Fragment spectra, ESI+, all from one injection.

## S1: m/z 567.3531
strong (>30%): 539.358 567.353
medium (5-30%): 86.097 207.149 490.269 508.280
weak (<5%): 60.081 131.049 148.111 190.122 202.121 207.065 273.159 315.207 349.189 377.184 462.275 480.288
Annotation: Mass differences fit CO to 539.358, C3H9N to 508.280. Fragments with one fitting formula: 86.097 C5H12N+, 60.081 C3H10N+. Possible markers: 86.097 (leucine or isoleucine immonium). It comes off at 5.0 min.

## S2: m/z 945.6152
strong (>30%): 100.112 [C6H14N+] 374.206 [C20H28N3O4+] 473.311
medium (5-30%): 72.081 [C4H10N+] 239.175 [C13H23N2O2+] 338.242 445.317
weak (<5%): 202.122 301.191 346.213 442.270 747.232
Annotation: C52H81N8O8+; most likely C26H40N4O4 as [2M+H]+. No structure assigned. This ion alone may not settle the call. It comes off at 4.8 min.

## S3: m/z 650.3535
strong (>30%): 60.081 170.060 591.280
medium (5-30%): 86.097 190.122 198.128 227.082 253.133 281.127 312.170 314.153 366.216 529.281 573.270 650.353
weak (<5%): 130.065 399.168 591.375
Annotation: Mass differences fit C3H9N to 591.280. Fragments with one fitting formula: 86.097 C5H12N+, 60.081 C3H10N+. Possible markers: 86.097 (leucine or isoleucine immonium). It comes off at 4.9 min.

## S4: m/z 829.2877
strong (>30%): 667.230 829.287 [precursor]
medium (5-30%): 177.055 [C10H9O3+] 197.932 205.047 [C9H10NaO4+] 207.066 [C11H11O4+] 246.883 249.076 [C13H13O5+] 357.141 381.114 [C16H22NaO9+] 395.130 [C17H24NaO9+] 440.142 670.471 692.294
Annotation: C39H50NaO18+; most likely C39H50O18 as [M+Na]+. No structure assigned. Class: Lignan glycosides. It comes off at 5.0 min.
Ranked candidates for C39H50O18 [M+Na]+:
- 29% COc1cc(C2OCC3C(c4cc(OC)c(OC(CO)C(O)c5cc(OC)c(OC6OC(CO)C(O)C(O)C6O)c(OC)c5)c(OC)c4)OCC23)cc(OC)c1O
- 7% COc1cc(C(O)C(CO)Oc2c(OC)cc(C3OCC4C(c5cc(OC)c(OC6OC(CO)C(O)C(O)C6O)c(OC)c5)OCC34)cc2OC)cc(OC)c1O
- 3% COc1cc(C2OCC3C(c4cc(OC)c(OC(CO)C(O)c5ccc(OC)c(OC6OC(CO)C(O)C(O)C6O)c5OC)c(OC)c4)OCC23)cc(OC)c1O (in silico)
- 61% other

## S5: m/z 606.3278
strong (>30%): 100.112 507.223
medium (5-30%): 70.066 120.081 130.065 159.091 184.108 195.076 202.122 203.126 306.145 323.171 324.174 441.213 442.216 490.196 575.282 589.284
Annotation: Fragments with one fitting formula: 159.091 C10H11N2+, 130.065 C9H8N+, 120.081 C8H10N+, 100.112 C6H14N+, 70.066 C4H8N+. Possible markers: 159.091 (tryptophan immonium), 130.065 (indole methylene), 120.081 (phenylalanine immonium). It comes off at 5.0 min.

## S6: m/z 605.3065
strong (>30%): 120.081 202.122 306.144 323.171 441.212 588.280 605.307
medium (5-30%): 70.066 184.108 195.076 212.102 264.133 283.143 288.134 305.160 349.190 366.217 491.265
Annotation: Mass differences fit NH3 to 588.280. Fragments with one fitting formula: 120.081 C8H10N+, 70.066 C4H8N+. Possible markers: 120.081 (phenylalanine immonium), 70.066 (proline immonium). It comes off at 5.0 min.

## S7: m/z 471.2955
strong (>30%): 84.081 [C5H10N+]
medium (5-30%): 129.102 [C6H13N2O+] 147.044 [C9H7O2+] 223.144 [C12H19N2O2+] 336.229 [C18H30N3O3+] 471.295 [precursor]
weak (<5%): 86.097 109.101 135.117 202.122 [C13H16NO+] 315.206 358.212 443.300 [C25H39N4O3+ (CO lost)] 453.337
Annotation: Tentatively Ceanothine C, CC(C)CC1NC(=O)C(NC(=O)C2CCCN2C)C(C(C)C)Oc2ccc(cc2)C=CNC1=O or a related isomer (C26H38N4O4, [M+H]+). It comes off at 5.0 min.
Ranked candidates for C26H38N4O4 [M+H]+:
- 41% Ceanothine C, CC(C)CC1NC(=O)C(NC(=O)C2CCCN2C)C(C(C)C)Oc2ccc(cc2)C=CNC1=O
- 7% CCC(C)C1NC(=O)C(NC(=O)C2CCCN2C)C(C(C)C)Oc2ccc(cc2)C=CNC1=O (in silico)
- 6% CCCCC1NC(=O)C(NC(=O)C2CCCN2C)C(C(C)C)Oc2ccc(cc2)C=CNC1=O
- 5% CCC1(C)Oc2ccc(cc2)C=CNC(=O)C(CC(C)C)NC(=O)C1NC(=O)C1CCCN1C
- 41% other

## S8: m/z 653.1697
strong (>30%): 303.049 [C15H11O7+]
medium (5-30%): 71.050 [C4H7O+] 85.029 [C4H5O2+] 97.029 [C5H5O2+] 109.029 [C6H5O2+] 127.039 [C6H7O3+] 129.054 [C6H9O3+] 145.049 [C6H9O4+] 205.070 [C8H13O6+]
weak (<5%): 87.044 147.044 149.059 154.185 177.054
Annotation: Tentatively CC(=O)OCC1OC(Oc2c(-c3ccc(O)c(O)c3)oc3cc(OC4OC(C)C(O)C(O)C4O)cc(O)c3c2=O)C(O)C(O)C1O or a related isomer (C29H32O17, [M+H]+). Class: Flavonoids. It comes off at 4.9 min.

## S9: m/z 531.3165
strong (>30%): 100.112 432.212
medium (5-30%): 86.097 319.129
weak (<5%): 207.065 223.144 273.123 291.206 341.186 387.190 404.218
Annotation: Ion formula probably C27H47O10+. This ion alone may not settle the call. Some main peaks are unassigned, so the spectrum may be mixed. It comes off at 4.9 min.

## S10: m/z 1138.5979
strong (>30%): 85.029 [C4H5O2+] 127.039 [C6H7O3+] 145.049 [C6H9O4+] 163.060 [C6H11O5+] 325.112 [C12H21O10+]
medium (5-30%): 97.029 [C5H5O2+] 289.091 [C12H17O8+]
weak (<5%): 91.039 99.044 109.028 271.080 409.345 [C29H45O+] 437.340 455.350
Annotation: Tentatively CC1(C)CCC2(C(=O)OC3OC(CO)C(O)C(O)C3O)C(O)CC3(C)C(=CCC4C5(C)CCC(OC6OC(CO)C(O)C(OC7OC(CO)C(O)C(OC8OC(CO)C(O)C(O)C8O)C7O)C6O)C(C)(C)C5CCC43C)C2C1 or a related isomer (C54H88O24, [M+NH4]+). Class: Prenol lipids. It comes off at 5.0 min.

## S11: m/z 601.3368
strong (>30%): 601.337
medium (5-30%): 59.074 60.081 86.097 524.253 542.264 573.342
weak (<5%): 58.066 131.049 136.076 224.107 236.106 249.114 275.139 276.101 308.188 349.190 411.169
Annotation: Mass differences fit CO to 573.342, C3H9N to 542.264. Fragments with one fitting formula: 136.076 C8H10NO+, 86.097 C5H12N+, 60.081 C3H10N+, 58.066 C3H8N+. Possible markers: 86.097 (leucine or isoleucine immonium). It comes off at 5.0 min.

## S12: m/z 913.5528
strong (>30%): 209.128 [C11H17N2O2+] 429.285 457.280
medium (5-30%): 70.066 [C4H8N+] 86.097 [C5H12N+] 115.087 [C5H11N2O+] 183.149 [C10H19N2O+] 202.122 [C13H16NO+] 315.206 [C19H27N2O2+] 316.201 [C18H26N3O2+] 322.212 [C17H28N3O3+] 344.196 [C19H26N3O3+] 388.222 439.270
weak (<5%): 138.128 182.141 249.159 360.227
Annotation: C50H73N8O8+; most likely C25H36N4O4 as [2M+H]+. No structure assigned. This ion alone may not settle the call. It comes off at 4.9 min.

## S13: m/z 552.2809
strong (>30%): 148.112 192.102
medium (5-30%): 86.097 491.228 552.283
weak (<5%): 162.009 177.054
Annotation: Ranked ion formulas (unconfirmed): C28H42NO10+ (score 0.86, explains 89%). Under C28H42NO10+: main product ions: 491.228 C26H35O9+, 192.102 C11H14NO2+. It comes off at 5.0 min.

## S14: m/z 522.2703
strong (>30%): 101.071 [C4H9N2O+] 120.081 [C8H10N+] 202.122 [C13H16NO+] 349.190 [C22H25N2O2+]
medium (5-30%): 84.045 [C4H6NO+] 146.092 [C5H12N3O2+] 169.133 [C9H17N2O+] 212.139 [C10H18N3O2+] 214.155 [C10H20N3O2+] 240.134 [C11H18N3O3+] 281.128 [C17H17N2O2+] 366.217 [C22H28N3O2+] 375.202 [C19H27N4O4+] 387.202 [C20H27N4O4+] 422.206 [C24H28N3O4+] 491.227 [C27H31N4O5+ (CH5N lost)] 494.275 [C27H36N5O4+ (CO lost)] 522.270 [precursor]
Annotation: C28H36N5O5+; most likely C28H35N5O5 as [M+H]+. No structure assigned. Class: Carboxylic acids and derivatives. It comes off at 5.0 min.

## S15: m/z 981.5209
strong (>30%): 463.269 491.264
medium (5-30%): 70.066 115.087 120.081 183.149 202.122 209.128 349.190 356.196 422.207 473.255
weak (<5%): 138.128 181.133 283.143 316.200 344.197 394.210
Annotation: Possibly a dimer of the ion at 491.264. Fragments with one fitting formula: 120.081 C8H10N+, 115.087 C5H11N2O+, 70.066 C4H8N+. Possible markers: 120.081 (phenylalanine immonium). It comes off at 5.0 min.

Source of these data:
Species: Ceanothus americanus
MS platform: Orbitrap Fusion
Study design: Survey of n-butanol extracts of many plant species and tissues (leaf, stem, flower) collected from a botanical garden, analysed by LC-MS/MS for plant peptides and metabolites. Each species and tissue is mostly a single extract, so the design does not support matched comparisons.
This injection: setting: botanical garden, adult live plants; material: flower
Dataset: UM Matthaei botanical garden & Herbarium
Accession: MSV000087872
